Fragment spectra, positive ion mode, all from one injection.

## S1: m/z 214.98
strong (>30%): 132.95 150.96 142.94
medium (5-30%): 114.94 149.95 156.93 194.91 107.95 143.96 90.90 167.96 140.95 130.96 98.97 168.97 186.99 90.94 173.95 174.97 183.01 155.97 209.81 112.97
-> Reads as inorganic or metal-containing ion. Eluted at 184 s.

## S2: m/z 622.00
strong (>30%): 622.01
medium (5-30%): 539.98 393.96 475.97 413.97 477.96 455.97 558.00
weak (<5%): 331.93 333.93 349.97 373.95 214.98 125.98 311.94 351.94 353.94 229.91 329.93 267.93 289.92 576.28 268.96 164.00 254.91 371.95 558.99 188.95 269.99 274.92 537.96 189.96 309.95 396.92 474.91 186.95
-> Reads as inorganic or metal-containing ion. Eluted at 179 s.

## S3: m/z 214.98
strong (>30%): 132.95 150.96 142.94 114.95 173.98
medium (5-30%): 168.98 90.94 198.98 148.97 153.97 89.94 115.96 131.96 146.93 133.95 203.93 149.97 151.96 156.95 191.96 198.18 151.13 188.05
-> Reads as inorganic or metal-containing ion. Eluted at 177 s.

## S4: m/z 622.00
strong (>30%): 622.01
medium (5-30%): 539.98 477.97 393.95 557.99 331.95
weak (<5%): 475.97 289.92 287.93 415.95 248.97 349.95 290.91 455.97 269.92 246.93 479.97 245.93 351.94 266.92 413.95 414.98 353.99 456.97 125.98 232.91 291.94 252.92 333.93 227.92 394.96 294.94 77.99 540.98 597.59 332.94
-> Reads as inorganic or metal-containing ion. Eluted at 185 s.

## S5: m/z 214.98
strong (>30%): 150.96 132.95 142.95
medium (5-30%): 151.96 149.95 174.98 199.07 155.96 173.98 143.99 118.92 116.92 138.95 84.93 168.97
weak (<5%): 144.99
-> Reads as inorganic or metal-containing ion. Eluted at 183 s.

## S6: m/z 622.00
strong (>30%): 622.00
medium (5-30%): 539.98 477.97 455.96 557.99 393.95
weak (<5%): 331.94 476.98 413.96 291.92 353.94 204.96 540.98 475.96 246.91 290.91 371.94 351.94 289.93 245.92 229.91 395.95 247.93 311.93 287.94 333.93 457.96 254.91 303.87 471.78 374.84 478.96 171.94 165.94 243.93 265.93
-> Reads as inorganic or metal-containing ion. Eluted at 177 s.

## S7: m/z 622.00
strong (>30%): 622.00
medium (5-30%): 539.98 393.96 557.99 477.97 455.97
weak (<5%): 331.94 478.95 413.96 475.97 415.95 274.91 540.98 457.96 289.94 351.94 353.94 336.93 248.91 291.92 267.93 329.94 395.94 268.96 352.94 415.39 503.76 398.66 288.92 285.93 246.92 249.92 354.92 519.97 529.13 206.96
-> Reads as inorganic or metal-containing ion. Eluted at 183 s.

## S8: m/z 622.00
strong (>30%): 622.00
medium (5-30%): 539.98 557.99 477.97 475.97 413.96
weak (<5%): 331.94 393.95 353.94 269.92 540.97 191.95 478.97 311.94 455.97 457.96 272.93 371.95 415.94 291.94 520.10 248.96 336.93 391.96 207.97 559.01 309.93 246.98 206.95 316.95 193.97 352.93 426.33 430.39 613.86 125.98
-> Reads as inorganic or metal-containing ion. Eluted at 182 s.

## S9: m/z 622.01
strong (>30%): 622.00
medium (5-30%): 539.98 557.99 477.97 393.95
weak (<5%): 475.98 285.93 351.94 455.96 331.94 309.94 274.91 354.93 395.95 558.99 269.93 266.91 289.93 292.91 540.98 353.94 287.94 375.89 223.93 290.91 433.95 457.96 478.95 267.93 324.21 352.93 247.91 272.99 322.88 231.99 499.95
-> Reads as inorganic or metal-containing ion. Eluted at 175 s.

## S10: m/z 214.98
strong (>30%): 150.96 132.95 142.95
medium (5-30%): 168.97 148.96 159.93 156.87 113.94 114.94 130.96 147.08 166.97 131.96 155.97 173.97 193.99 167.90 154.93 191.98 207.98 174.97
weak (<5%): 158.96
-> Reads as inorganic or metal-containing ion. Eluted at 180 s.

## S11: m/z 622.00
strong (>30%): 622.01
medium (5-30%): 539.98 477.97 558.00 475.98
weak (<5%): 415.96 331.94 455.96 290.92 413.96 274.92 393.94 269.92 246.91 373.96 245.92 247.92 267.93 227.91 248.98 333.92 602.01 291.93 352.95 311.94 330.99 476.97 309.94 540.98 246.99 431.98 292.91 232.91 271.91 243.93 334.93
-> Reads as inorganic or metal-containing ion. Eluted at 178 s.

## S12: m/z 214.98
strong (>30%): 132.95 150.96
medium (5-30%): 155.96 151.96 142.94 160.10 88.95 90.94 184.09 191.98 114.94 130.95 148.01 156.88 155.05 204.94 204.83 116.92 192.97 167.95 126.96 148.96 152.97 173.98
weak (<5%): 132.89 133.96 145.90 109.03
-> Reads as inorganic or metal-containing ion. Eluted at 176 s.

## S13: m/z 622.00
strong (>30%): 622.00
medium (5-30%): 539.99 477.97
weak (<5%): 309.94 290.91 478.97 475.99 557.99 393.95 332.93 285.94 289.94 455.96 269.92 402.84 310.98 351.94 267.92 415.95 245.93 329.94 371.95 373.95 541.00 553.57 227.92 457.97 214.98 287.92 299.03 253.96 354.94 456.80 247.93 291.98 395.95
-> Reads as inorganic or metal-containing ion. Eluted at 187 s.

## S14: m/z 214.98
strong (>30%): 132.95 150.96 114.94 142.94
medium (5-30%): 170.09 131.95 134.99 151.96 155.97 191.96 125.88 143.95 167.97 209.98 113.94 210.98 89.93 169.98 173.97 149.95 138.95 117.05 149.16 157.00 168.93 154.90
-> Reads as inorganic or metal-containing ion. Eluted at 187 s.

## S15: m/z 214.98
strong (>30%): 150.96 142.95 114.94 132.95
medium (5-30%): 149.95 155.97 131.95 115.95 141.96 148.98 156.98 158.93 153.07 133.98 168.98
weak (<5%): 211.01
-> Reads as inorganic or metal-containing ion. Eluted at 185 s.

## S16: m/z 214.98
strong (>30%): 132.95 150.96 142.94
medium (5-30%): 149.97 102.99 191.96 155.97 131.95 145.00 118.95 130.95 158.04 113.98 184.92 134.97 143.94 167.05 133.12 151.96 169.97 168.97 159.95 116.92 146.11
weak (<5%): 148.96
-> Reads as inorganic or metal-containing ion. Eluted at 175 s.

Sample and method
Acquired on: microTOF LC
Study design: Extracts of freshwater cyanobacteria strains from a culture collection were profiled by LC-MS. Crude extracts and selected fractions (75% and 100% MeOH) after C8 chromatography were analysed. No explicit comparison is designed.
Run type: blank
Method: microTOF LC
Title: Freshwater Cyanobacteria Crudes and Fractions University of Hawaii at Manoa
Accession: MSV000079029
